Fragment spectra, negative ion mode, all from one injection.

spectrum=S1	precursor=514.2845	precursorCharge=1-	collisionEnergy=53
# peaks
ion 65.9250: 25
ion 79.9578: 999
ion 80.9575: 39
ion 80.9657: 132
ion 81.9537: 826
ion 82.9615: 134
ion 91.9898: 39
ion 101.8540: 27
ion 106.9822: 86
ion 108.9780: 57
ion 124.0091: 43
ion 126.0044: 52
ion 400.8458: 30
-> Likely Taurocholic acid, CC(CCC(=O)NCCS(=O)(=O)O)C1CCC2C3C(O)CC4CC(O)CCC4(C)C3CC(O)C12C or a close isomer (C26H45NO7S, [M-H]-). Class: Steroids and steroid derivatives. (p = 0.76). Retention 6.1 min.
Structure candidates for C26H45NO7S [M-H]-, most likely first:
  taurohyocholic acid, CC(CCC(=O)NCCS(=O)(=O)O)C1CCC2C3C(O)C(O)C4CC(O)CCC4(C)C3CCC12C 7%
  Taurocholic acid, CC(CCC(=O)NCCS(=O)(=O)O)C1CCC2C3C(O)CC4CC(O)CCC4(C)C3CC(O)C12C 6%
  CC(CCC(=O)NCCS(=O)(=O)O)C1CCC2C3(O)CCC4CC(O)CCC4(C)C3CC(O)C12C 4%
  something else 83%
Peaks:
  80.9657: HO3S-
  108.9780: CHO6-
  126.0044: CH4NO6-

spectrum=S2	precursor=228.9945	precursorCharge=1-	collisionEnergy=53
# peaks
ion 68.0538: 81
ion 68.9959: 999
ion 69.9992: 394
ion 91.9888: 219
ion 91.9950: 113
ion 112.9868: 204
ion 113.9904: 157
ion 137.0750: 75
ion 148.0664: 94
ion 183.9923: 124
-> The ion is C4H3F6O4-. A better scan would help confirm this. Retention 5.8 min.

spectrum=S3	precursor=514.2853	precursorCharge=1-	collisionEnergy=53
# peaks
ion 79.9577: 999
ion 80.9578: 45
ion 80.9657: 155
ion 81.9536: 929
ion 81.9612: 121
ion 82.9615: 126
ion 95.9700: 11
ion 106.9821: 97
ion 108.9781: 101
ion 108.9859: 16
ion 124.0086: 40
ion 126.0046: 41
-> Likely Taurocholic acid, CC(CCC(=O)NCCS(=O)(=O)O)C1CCC2C3C(O)CC4CC(O)CCC4(C)C3CC(O)C12C or a close isomer (C26H45NO7S, [M-H]-). Class: Steroids and steroid derivatives. (p = 0.76). Retention 6.2 min.
Structure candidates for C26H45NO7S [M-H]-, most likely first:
  taurohyocholic acid, CC(CCC(=O)NCCS(=O)(=O)O)C1CCC2C3C(O)C(O)C4CC(O)CCC4(C)C3CCC12C 7%
  Taurocholic acid, CC(CCC(=O)NCCS(=O)(=O)O)C1CCC2C3C(O)CC4CC(O)CCC4(C)C3CC(O)C12C 6%
  CC(CCC(=O)NCCS(=O)(=O)O)C1CCC2C3(O)CCC4CC(O)CCC4(C)C3CC(O)C12C 4%
  something else 83%
Peaks:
  80.9657: HO3S-
  108.9781: CHO6-
  126.0046: CH4NO6-

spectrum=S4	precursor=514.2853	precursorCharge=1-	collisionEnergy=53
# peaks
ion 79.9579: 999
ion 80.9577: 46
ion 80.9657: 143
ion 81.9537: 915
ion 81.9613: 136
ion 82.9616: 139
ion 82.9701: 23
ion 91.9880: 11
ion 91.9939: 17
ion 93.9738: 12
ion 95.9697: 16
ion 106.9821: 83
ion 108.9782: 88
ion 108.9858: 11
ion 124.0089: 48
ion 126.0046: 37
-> Likely Taurocholic acid, CC(CCC(=O)NCCS(=O)(=O)O)C1CCC2C3C(O)CC4CC(O)CCC4(C)C3CC(O)C12C or a close isomer (C26H45NO7S, [M-H]-). Much of the strong signal is not assigned to this ion. Retention 6.2 min.

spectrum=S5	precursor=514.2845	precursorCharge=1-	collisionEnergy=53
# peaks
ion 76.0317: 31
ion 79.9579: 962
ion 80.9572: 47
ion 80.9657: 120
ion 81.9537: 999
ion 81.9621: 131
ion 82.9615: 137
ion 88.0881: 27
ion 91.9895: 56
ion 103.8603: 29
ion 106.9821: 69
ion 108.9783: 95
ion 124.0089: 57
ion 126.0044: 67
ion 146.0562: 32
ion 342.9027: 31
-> Ion formula probably C26H44NO7S-. Much of the strong signal is not assigned to this ion. Retention 6.1 min.

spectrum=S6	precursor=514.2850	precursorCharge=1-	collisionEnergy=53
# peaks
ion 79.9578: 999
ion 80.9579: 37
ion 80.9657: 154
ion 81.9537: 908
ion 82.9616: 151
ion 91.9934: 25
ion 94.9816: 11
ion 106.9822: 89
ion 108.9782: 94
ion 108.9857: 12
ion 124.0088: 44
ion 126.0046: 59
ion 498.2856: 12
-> Likely Taurocholic acid, CC(CCC(=O)NCCS(=O)(=O)O)C1CCC2C3C(O)CC4CC(O)CCC4(C)C3CC(O)C12C or a close isomer (C26H45NO7S, [M-H]-). Class: Steroids and steroid derivatives. (p = 0.76). Retention 5.6 min.
Structure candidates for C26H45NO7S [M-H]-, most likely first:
  taurohyocholic acid, CC(CCC(=O)NCCS(=O)(=O)O)C1CCC2C3C(O)C(O)C4CC(O)CCC4(C)C3CCC12C 7%
  Taurocholic acid, CC(CCC(=O)NCCS(=O)(=O)O)C1CCC2C3C(O)CC4CC(O)CCC4(C)C3CC(O)C12C 6%
  CC(CCC(=O)NCCS(=O)(=O)O)C1CCC2C3(O)CCC4CC(O)CCC4(C)C3CC(O)C12C 4%
  something else 83%
Peaks:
  80.9657: HO3S-
  108.9782: CHO6-
  126.0046: CH4NO6-

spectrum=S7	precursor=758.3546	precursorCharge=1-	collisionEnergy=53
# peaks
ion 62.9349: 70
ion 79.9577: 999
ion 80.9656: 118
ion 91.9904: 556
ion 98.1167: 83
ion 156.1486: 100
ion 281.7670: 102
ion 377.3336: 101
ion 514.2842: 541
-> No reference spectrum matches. Formula: undetermined. Retention 5.3 min.

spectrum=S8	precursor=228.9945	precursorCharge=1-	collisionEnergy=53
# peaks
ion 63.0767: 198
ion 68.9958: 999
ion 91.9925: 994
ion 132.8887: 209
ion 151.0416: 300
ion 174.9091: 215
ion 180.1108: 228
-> The ion is C4H3F6O4-. Class: Organooxygen compounds. A better scan would help confirm this. (p = 0.97). Retention 5.2 min.
Peaks:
  68.9958: CF3- loss of C3H3F3O4

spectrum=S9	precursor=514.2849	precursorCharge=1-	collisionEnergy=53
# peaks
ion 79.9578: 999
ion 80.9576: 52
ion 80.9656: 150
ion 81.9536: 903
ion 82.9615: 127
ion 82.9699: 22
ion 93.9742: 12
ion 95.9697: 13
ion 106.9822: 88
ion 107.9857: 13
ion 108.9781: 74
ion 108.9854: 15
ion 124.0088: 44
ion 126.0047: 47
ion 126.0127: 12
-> Likely Taurocholic acid, CC(CCC(=O)NCCS(=O)(=O)O)C1CCC2C3C(O)CC4CC(O)CCC4(C)C3CC(O)C12C or a close isomer (C26H45NO7S, [M-H]-). Class: Steroids and steroid derivatives. (p = 0.76). Retention 5.6 min.
Structure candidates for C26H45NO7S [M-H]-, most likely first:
  taurohyocholic acid, CC(CCC(=O)NCCS(=O)(=O)O)C1CCC2C3C(O)C(O)C4CC(O)CCC4(C)C3CCC12C 7%
  Taurocholic acid, CC(CCC(=O)NCCS(=O)(=O)O)C1CCC2C3C(O)CC4CC(O)CCC4(C)C3CC(O)C12C 6%
  CC(CCC(=O)NCCS(=O)(=O)O)C1CCC2C3(O)CCC4CC(O)CCC4(C)C3CC(O)C12C 4%
  something else 83%
Peaks:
  80.9656: HO3S-
  108.9781: CHO6-
  126.0047: CH4NO6-

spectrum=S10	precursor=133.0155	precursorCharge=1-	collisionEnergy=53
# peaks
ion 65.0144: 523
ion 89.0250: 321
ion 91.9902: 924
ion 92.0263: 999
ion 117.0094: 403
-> Ion formula probably C5HN4O-. A better scan would help confirm this. Much of the strong signal is not assigned to this ion. Retention 6.1 min.

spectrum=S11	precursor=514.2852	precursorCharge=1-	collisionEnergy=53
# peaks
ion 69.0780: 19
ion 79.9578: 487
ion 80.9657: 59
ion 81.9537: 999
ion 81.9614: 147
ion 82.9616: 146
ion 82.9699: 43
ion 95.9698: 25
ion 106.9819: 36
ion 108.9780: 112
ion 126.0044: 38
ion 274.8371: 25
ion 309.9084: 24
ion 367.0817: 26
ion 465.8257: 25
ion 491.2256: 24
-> Ion formula probably C26H44NO7S-. Much of the strong signal is not assigned to this ion. Retention 5.6 min.

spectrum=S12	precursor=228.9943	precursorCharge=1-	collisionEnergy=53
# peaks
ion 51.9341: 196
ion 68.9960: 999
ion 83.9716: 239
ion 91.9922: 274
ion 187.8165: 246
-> The ion is C4H3F6O4-. Class: Organooxygen compounds. A better scan would help confirm this. (p = 0.97). Retention 5.4 min.
Peaks:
  68.9960: CF3- loss of C3H3F3O4

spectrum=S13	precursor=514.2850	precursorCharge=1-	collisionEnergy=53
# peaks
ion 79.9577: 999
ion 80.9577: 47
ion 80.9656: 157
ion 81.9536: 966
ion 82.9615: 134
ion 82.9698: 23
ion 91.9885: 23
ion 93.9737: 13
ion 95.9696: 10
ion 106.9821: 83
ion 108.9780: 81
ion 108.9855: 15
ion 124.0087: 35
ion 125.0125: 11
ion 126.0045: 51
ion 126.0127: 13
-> Likely Taurocholic acid, CC(CCC(=O)NCCS(=O)(=O)O)C1CCC2C3C(O)CC4CC(O)CCC4(C)C3CC(O)C12C or a close isomer (C26H45NO7S, [M-H]-). Class: Steroids and steroid derivatives. (p = 0.76). Retention 5.6 min.
Structure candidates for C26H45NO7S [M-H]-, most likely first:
  taurohyocholic acid, CC(CCC(=O)NCCS(=O)(=O)O)C1CCC2C3C(O)C(O)C4CC(O)CCC4(C)C3CCC12C 7%
  Taurocholic acid, CC(CCC(=O)NCCS(=O)(=O)O)C1CCC2C3C(O)CC4CC(O)CCC4(C)C3CC(O)C12C 6%
  CC(CCC(=O)NCCS(=O)(=O)O)C1CCC2C3(O)CCC4CC(O)CCC4(C)C3CC(O)C12C 4%
  something else 83%
Peaks:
  80.9656: HO3S-
  108.9780: CHO6-
  126.0045: CH4NO6-

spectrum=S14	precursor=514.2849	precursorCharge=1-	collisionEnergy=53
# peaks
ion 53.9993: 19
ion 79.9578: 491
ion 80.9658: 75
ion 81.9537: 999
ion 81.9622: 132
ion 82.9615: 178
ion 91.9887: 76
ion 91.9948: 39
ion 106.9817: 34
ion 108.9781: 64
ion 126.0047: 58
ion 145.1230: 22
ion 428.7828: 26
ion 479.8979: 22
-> Ion formula probably C26H44NO7S-. Much of the strong signal is not assigned to this ion. Retention 5.8 min.

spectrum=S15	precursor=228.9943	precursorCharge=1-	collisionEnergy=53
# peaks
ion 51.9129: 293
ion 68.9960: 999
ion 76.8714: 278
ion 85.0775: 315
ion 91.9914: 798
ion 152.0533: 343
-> The ion is C4H3F6O4-. Class: Organooxygen compounds. A better scan would help confirm this. (p = 0.97). Retention 5.6 min.
Peaks:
  68.9960: CF3- loss of C3H3F3O4

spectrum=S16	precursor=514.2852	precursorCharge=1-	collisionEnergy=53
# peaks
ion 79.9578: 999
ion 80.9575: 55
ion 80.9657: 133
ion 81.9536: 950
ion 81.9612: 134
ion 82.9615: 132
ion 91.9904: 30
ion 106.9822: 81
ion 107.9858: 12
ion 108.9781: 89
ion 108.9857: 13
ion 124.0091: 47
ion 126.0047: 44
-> Likely Taurocholic acid, CC(CCC(=O)NCCS(=O)(=O)O)C1CCC2C3C(O)CC4CC(O)CCC4(C)C3CC(O)C12C or a close isomer (C26H45NO7S, [M-H]-). Much of the strong signal is not assigned to this ion. Retention 5.6 min.

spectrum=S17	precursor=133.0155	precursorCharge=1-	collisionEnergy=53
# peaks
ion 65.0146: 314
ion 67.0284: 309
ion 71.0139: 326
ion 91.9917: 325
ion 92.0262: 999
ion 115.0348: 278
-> Ion formula probably C5HN4O-. A better scan would help confirm this. Much of the strong signal is not assigned to this ion. Retention 6.0 min.

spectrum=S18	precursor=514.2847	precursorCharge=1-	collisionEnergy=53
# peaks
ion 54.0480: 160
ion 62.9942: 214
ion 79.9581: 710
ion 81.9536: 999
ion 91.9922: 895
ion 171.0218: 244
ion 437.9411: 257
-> Ion formula probably C26H44NO7S-. A better scan would help confirm this. Much of the strong signal is not assigned to this ion. Retention 5.8 min.

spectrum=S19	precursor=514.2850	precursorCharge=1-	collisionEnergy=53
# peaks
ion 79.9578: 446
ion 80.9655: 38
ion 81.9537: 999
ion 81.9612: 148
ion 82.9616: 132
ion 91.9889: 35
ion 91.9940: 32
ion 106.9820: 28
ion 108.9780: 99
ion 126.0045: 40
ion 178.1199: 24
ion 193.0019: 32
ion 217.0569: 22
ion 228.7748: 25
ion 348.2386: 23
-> Ion formula probably C26H44NO7S-. Much of the strong signal is not assigned to this ion. Retention 5.5 min.

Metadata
Organism or sample type: Mus musculus
MS platform: Thermo Q Exactive Orbitrap
Run details: time: 4 h after injection; dose: 3 µg per mouse; material: duodenum intestinal content; treatment: intracerebroventricular leptin; sample source: Intestinal content; chromatography: HILIC; Merck SeQuant ZIC-HILIC (150 x 2.1 mm, 5 µm)
Dataset: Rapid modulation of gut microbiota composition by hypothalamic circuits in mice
